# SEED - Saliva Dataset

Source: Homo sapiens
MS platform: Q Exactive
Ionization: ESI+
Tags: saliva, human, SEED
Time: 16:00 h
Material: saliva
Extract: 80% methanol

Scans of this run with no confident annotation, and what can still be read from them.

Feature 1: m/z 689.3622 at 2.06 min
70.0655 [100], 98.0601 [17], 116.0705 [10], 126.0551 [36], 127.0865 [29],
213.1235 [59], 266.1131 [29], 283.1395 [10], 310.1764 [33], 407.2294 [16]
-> Best ion formula, uncertain: C32H49N8O9+. This spectrum alone may not be enough to confirm it.
Peak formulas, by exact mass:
  266.1131: C12H16N3O4+
  213.1235: C10H17N2O3+
  127.0865: C6H11N2O+
  126.0551: C6H8NO2+
  116.0705: C5H10NO2+
  98.0601: C5H8NO+
  70.0655: C4H8N+

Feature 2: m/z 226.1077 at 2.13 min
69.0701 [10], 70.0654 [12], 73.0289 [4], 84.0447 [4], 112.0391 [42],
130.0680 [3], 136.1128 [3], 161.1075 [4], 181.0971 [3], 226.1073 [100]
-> Best ion formula, uncertain: C11H16NO4+.
Peak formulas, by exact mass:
  226.1073: precursor
  136.1128: C9H14N+ (loss of C2H2O4)
  112.0391: C5H6NO2+
  84.0447: C4H6NO+
  73.0289: C3H5O2+
  70.0654: C4H8N+
  69.0701: C5H9+

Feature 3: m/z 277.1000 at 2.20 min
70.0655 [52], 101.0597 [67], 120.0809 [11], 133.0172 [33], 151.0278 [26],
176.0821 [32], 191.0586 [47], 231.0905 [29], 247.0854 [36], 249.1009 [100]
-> Low-mass fragments fit 120.0809 C8H10N+, 70.0655 C4H8N+. Commonly read as 70.0655 (proline immonium), though other structures fit. No formula scored well. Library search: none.
